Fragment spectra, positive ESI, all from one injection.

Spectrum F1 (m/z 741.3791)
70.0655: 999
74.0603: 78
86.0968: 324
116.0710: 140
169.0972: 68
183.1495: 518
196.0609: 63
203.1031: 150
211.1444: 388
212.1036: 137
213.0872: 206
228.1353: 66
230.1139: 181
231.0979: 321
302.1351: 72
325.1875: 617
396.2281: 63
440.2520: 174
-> Likely formula C32H52N8O12 ([M+H]+, ion C32H53N8O12+). Observed at 2.4 min.
Annotated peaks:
  70.0655: C4H8N+
  74.0603: C3H8NO+
  86.0968: C5H12N+
  116.0710: C5H10NO2+
  169.0972: C8H13N2O2+
  183.1495: C10H19N2O+
  196.0609: C9H10NO4+
  203.1031: C8H15N2O4+
  211.1444: C11H19N2O2+
  212.1036: C9H14N3O3+
  213.0872: C9H13N2O4+
  228.1353: C10H18N3O3+
  230.1139: C9H16N3O4+
  231.0979: C9H15N2O5+
  302.1351: C12H20N3O6+
  396.2281: C23H30N3O3+
  440.2520: C20H34N5O6+
Structure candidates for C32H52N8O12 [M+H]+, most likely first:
  CC(C)CC(NC(=O)C1CCCN1C(=O)C(C)NC(=O)C(CCC(=O)O)NC(=O)C(N)C(C)O)C(=O)NC(CC(N)=O)C(=O)N1CCCC1C(=O)O (in silico), p=0.12
  none of these, p=0.88

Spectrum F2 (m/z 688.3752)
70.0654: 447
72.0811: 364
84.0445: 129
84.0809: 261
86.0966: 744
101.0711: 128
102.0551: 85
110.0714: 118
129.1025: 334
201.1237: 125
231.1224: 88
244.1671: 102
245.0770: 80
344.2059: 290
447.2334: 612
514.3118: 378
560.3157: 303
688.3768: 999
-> Likely formula C30H51N9O8 ([M+Na]+, ion C30H51N9NaO8+). This ion alone may not settle the call. Observed at 2.4 min.
Annotated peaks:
  70.0654: C4H8N+
  72.0811: C4H10N+
  84.0445: C4H6NO+
  84.0809: C5H10N+
  86.0966: C5H12N+
  101.0711: C4H9N2O+
  102.0551: C4H8NO2+
  110.0714: C5H8N3+
  129.1025: C6H13N2O+
  201.1237: C9H17N2O3+
  244.1671: C14H23NNaO+
  688.3768: precursor

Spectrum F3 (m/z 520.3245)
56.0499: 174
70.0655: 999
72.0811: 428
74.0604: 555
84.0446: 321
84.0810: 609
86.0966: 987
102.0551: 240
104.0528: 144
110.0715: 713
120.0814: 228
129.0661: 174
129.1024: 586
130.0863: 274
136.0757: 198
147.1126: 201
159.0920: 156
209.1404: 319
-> Likely formula C25H41N7O5 ([M+H]+, ion C25H42N7O5+). A better scan would help confirm this. Observed at 2.4 min.
Annotated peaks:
  56.0499: C3H6N+
  70.0655: C4H8N+
  72.0811: C4H10N+
  74.0604: C3H8NO+
  84.0446: C4H6NO+
  84.0810: C5H10N+
  86.0966: C5H12N+
  102.0551: C4H8NO2+
  110.0715: C5H8N3+
  120.0814: C8H10N+
  129.0661: C5H9N2O2+
  129.1024: C6H13N2O+
  130.0863: C6H12NO2+
  136.0757: C8H10NO+
  147.1126: C6H15N2O2+
  159.0920: C10H11N2+
  209.1404: C10H17N4O+

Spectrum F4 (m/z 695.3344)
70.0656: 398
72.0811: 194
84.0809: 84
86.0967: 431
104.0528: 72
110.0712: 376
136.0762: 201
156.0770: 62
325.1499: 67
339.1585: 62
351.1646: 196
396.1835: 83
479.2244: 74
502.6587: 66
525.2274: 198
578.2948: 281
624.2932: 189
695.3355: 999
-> Ion formula probably C28H48N8NaO11+. This ion alone may not settle the call. Observed at 2.4 min.
Annotated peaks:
  70.0656: C4H8N+
  72.0811: C4H10N+
  84.0809: C5H10N+
  86.0967: C5H12N+
  110.0712: C5H8N3+
  136.0762: C8H10NO+
  156.0770: C6H10N3O2+
  578.2948: C26H40N7O8+
  695.3355: precursor

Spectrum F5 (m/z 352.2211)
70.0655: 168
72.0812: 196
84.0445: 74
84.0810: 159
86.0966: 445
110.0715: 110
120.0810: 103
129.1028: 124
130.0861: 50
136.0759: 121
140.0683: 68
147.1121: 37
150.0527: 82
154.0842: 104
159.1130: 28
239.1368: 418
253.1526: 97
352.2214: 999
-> Likely formula C16H31N3O4 ([M+Na]+, ion C16H31N3NaO4+). Observed at 2.4 min.
Annotated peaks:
  70.0655: C4H8N+
  72.0812: C4H10N+
  84.0445: C4H6NO+
  84.0810: C5H10N+
  86.0966: C5H12N+
  110.0715: C5H8N3+
  120.0810: C8H10N+
  129.1028: C6H13N2O+
  130.0861: C6H12NO2+
  136.0759: C8H10NO+
  140.0683: C5H11NNaO2+
  147.1121: C6H15N2O2+
  150.0527: C6H9NNaO2+
  154.0842: C6H13NNaO2+
  159.1130: C7H15N2O2+
  239.1368: C10H20N2NaO3+
  253.1526: C11H22N2NaO3+ loss of C5H9NO
  352.2214: precursor
Structure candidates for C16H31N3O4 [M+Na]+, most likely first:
  Val-Val-Ile, CCC(C)C(NC(=O)C(NC(=O)C(N)C(C)C)C(C)C)C(=O)O, p=0.10
  Val-Val-Leu, CC(C)CC(NC(=O)C(NC(=O)C(N)C(C)C)C(C)C)C(=O)O, p=0.03
  none of these, p=0.87

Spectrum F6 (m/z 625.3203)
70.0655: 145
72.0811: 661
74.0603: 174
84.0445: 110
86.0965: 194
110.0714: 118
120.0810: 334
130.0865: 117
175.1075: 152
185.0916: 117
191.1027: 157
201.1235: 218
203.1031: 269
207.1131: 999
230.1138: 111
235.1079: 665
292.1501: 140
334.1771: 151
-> Likely formula C28H44N6O10 ([M+H]+, ion C28H45N6O10+). Observed at 2.4 min.
Annotated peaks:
  70.0655: C4H8N+
  72.0811: C4H10N+
  74.0603: C3H8NO+
  84.0445: C4H6NO+
  86.0965: C5H12N+
  110.0714: C5H8N3+
  120.0810: C8H10N+
  130.0865: C6H12NO2+
  175.1075: C7H15N2O3+
  185.0916: C8H13N2O3+
  191.1027: C7H15N2O4+
  201.1235: C9H17N2O3+
  203.1031: C8H15N2O4+
  207.1131: C11H15N2O2+
  230.1138: C9H16N3O4+
  235.1079: C12H15N2O3+
  292.1501: C11H22N3O6+
  334.1771: C17H24N3O4+
Structure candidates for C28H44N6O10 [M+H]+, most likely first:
  CC(NC(=O)C(NC(=O)C(NC(=O)C(NC(=O)C(Cc1ccccc1)NC(=O)C(N)CO)C(C)C)C(C)O)C(C)O)C(=O)O (in silico), p=0.19
  none of these, p=0.81

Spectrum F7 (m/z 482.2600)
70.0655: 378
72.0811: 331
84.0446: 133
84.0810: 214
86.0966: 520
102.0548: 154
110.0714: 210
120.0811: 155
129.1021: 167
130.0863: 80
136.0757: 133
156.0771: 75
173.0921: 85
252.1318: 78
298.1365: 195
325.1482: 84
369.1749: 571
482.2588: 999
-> Ion formula probably C20H37N5NaO7+. This ion alone may not settle the call. Observed at 2.4 min.
Annotated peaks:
  70.0655: C4H8N+
  72.0811: C4H10N+
  84.0446: C4H6NO+
  84.0810: C5H10N+
  86.0966: C5H12N+
  102.0548: C4H8NO2+
  110.0714: C5H8N3+
  120.0811: C8H10N+
  129.1021: C6H13N2O+
  130.0863: C6H12NO2+
  136.0757: C8H10NO+
  156.0771: C6H10N3O2+
  173.0921: C7H13N2O3+
  252.1318: C10H19N3NaO3+
  325.1482: C12H22N4NaO5+
  369.1749: C14H26N4NaO6+
  482.2588: precursor

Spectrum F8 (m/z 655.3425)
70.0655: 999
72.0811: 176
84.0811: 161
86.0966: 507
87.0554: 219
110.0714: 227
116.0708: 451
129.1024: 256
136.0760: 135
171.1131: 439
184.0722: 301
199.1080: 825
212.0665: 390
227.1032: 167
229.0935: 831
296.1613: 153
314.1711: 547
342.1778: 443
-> Fragments with one fitting formula: 171.1131 C8H15N2O2+, 136.0760 C8H10NO+, 129.1024 C6H13N2O+, 116.0708 C5H10NO2+, 110.0714 C5H8N3+, 87.0554 C3H7N2O+, 86.0966 C5H12N+, 84.0811 C5H10N+, 72.0811 C4H10N+, 70.0655 C4H8N+. Observed at 2.5 min.

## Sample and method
Source: Mus musculus
MS platform: Q Exactive
Preparation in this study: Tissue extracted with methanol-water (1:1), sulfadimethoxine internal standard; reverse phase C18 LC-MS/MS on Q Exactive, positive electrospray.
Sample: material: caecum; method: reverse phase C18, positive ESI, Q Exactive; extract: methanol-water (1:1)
Project: ABX 3D Mouse Plates 1-16
Tags: 3DMouse
